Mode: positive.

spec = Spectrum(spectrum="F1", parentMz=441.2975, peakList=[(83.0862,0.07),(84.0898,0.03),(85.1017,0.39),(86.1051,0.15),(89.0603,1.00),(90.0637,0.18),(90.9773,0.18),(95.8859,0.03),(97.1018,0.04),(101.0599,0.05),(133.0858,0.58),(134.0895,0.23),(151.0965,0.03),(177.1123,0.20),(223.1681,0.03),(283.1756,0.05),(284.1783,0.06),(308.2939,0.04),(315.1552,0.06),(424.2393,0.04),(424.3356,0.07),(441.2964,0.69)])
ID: By mass alone: 89.0603 C4H9O2+, 85.1017 C6H13+, 83.0862 C6H11+. It comes off at 13.6 min.

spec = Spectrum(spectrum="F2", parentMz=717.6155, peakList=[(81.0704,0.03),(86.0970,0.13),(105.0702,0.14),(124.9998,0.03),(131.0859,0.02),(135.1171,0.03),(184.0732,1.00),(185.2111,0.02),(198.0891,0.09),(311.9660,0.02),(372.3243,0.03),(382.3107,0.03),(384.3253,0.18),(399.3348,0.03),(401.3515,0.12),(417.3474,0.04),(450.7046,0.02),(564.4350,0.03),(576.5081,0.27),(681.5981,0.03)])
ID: By mass alone: 105.0702 C8H9+, 86.0970 C5H12N+. It comes off at 13.6 min.

spec = Spectrum(spectrum="F3", parentMz=716.5214, peakList=[(81.0708,0.17,"C6H9+"),(83.0863,0.06,"C6H11+"),(86.0972,0.05,"C5H12N+"),(92.1050,0.07),(95.0859,0.13,"C7H11+"),(97.1018,0.05,"C7H13+"),(105.0707,0.04),(109.1014,0.06,"C8H13+"),(121.1014,0.19,"C9H13+"),(135.1168,0.08,"C10H15+"),(149.1332,0.04,"C11H17+"),(163.1489,0.04),(184.0733,0.89,"C5H15NO4P+"),(248.2833,0.04),(526.6870,0.04),(575.5033,1.00),(579.9155,0.04)])
ID: Composition C39H75NO8P+; not identified further. Class: Glycerophospholipids. It comes off at 13.5 min.

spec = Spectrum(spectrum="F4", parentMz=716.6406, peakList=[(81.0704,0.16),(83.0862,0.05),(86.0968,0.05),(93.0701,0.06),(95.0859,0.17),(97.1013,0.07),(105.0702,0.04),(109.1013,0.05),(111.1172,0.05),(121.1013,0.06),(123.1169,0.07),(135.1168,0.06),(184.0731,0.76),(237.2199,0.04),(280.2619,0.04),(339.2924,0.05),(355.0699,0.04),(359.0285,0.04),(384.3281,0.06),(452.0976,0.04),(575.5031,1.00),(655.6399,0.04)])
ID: By mass alone: 123.1169 C9H15+, 121.1013 C9H13+, 97.1013 C7H13+, 95.0859 C7H11+, 93.0701 C7H9+, 86.0968 C5H12N+, 81.0704 C6H9+. It comes off at 14.0 min.

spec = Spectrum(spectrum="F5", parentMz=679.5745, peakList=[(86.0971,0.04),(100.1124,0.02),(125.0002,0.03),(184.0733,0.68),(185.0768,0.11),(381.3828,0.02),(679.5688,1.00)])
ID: By mass alone: 86.0971 C5H12N+. Tentative formulas, best first: C37H80N2O6P+ (64% of fragment height). It comes off at 13.8 min.

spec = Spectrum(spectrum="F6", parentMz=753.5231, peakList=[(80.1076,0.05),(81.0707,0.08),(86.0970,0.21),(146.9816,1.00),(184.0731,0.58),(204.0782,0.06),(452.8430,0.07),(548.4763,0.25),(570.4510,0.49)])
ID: By mass alone: 86.0970 C5H12N+, 81.0707 C6H9+. It comes off at 12.9 min.

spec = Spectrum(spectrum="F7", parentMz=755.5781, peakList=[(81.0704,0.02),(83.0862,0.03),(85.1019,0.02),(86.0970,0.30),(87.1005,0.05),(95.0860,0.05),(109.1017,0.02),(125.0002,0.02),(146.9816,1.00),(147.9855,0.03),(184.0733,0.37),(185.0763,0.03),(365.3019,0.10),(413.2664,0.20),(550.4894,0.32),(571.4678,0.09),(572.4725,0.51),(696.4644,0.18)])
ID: By mass alone: 95.0860 C7H11+, 86.0970 C5H12N+. It comes off at 13.3 min.

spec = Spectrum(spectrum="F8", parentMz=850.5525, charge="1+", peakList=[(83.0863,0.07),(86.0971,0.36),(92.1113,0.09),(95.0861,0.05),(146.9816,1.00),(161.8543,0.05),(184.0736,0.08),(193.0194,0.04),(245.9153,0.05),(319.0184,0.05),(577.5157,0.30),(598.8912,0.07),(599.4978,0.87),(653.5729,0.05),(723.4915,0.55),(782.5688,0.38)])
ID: By mass alone: 86.0971 C5H12N+, 83.0863 C6H11+. It comes off at 13.5 min.

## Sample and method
Organism: Homo sapiens
Mass spectrometer: Exactive (Thermo Scientific)
Sample metadata: material: hepatoma cells; treatment: palmitate; extract: chloroform/methanol; strain: HepG2
Title: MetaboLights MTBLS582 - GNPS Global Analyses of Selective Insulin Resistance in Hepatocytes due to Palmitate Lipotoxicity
